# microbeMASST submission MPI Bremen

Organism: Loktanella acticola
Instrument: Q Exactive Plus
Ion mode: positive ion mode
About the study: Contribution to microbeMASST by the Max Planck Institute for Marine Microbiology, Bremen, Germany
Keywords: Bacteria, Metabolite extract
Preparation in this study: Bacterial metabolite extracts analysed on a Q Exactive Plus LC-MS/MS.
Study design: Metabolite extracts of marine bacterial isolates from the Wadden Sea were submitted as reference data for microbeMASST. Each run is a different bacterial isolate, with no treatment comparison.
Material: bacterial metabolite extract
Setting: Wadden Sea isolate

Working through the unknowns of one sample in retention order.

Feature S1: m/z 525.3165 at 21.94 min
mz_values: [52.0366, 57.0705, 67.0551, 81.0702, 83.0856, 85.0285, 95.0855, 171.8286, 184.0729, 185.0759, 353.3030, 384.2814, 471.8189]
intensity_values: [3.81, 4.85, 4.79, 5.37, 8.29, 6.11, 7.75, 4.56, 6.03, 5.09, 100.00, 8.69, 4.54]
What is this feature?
By mass alone: 95.0855 C7H11+, 85.0285 C4H5O2+, 83.0856 C6H11+, 81.0702 C6H9+. Tentative formulas, best first: C30H46NaO6+, score 0.12.

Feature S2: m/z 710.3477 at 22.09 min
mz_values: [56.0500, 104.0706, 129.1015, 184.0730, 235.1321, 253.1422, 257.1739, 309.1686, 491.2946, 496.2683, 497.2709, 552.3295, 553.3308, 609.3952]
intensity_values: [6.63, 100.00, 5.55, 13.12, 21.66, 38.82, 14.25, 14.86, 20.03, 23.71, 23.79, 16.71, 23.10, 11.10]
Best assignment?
By mass alone: 104.0706 C4H10NO2+.

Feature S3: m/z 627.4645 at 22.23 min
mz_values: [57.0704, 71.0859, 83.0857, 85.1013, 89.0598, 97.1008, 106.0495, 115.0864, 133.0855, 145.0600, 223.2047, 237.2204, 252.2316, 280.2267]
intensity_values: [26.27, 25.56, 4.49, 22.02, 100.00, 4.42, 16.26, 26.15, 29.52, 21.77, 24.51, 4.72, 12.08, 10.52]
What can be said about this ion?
Likely CCCCCCCCCCCCOCCOCCOCCOCCOCCOCCOCCOCCOCCOCCO or a close isomer (C32H66O11, [M+H]+). Class: Organooxygen compounds. Estimated probability 0.71.
Possible structures for C32H66O11 [M+H]+ (probability): 0.71 CCCCCCCCCCCCOCCOCCOCCOCCOCCOCCOCCOCCOCCOCCO; 0.29 other
Peak formulas, by exact mass: m/z 57.0704 C4H9+; m/z 71.0859 C5H11+; m/z 83.0857 C6H11+; m/z 85.1013 C6H13+; m/z 89.0598 C4H9O2+; m/z 97.1008 C7H13+; m/z 133.0855 C6H13O3+; m/z 223.2047 C15H27O+; m/z 237.2204 C16H29O+
